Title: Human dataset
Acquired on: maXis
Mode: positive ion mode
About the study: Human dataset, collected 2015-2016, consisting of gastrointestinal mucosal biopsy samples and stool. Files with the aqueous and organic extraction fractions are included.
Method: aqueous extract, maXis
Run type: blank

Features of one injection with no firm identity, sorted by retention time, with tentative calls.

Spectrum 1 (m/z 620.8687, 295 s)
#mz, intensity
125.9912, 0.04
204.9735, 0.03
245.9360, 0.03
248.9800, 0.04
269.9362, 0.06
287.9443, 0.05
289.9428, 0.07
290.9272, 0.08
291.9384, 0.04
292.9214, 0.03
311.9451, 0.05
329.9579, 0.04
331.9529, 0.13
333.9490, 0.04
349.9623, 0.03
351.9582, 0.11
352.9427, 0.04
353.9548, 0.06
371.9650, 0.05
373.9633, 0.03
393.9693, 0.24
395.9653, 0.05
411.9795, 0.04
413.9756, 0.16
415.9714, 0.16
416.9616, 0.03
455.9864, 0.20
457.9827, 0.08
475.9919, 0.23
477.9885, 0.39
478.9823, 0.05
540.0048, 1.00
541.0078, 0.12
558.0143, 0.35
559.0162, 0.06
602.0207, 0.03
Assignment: Reads as inorganic or metal-containing ion. Confidence 0.80.

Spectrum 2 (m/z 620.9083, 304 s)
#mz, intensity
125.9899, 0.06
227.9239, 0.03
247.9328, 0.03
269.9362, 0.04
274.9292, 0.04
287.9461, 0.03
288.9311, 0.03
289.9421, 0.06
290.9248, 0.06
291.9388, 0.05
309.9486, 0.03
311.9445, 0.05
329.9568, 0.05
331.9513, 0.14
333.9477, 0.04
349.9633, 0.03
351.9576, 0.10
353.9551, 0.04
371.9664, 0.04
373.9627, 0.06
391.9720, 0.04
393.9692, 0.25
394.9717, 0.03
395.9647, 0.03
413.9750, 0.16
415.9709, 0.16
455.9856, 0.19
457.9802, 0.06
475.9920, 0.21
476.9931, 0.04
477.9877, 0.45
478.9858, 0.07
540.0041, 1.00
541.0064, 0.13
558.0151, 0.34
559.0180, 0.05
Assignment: Reads as inorganic or metal-containing ion. Confidence 0.80.

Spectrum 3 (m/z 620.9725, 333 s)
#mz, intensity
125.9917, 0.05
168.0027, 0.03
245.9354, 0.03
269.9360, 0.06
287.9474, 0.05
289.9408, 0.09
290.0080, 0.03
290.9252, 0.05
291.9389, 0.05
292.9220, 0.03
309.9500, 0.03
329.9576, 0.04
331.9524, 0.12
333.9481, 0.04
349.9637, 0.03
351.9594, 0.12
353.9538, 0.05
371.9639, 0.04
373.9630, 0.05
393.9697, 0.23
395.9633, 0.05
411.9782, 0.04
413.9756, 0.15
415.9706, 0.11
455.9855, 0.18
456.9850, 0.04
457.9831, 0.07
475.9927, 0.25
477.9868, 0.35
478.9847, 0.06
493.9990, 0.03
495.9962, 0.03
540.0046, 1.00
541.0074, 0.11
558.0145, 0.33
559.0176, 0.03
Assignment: Reads as inorganic or metal-containing ion. Confidence 0.80.

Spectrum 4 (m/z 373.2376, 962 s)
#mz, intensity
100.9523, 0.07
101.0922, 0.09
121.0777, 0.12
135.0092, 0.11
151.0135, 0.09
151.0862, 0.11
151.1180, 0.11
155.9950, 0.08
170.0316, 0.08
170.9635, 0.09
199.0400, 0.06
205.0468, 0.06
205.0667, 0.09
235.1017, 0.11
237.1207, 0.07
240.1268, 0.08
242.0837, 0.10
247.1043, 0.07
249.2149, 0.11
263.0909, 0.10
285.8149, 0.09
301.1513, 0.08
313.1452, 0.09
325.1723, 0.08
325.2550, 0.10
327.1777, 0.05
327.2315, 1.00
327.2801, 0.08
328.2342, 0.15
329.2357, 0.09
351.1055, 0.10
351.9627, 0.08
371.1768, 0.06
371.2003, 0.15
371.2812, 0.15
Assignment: Tentative composition C23H33O4+.
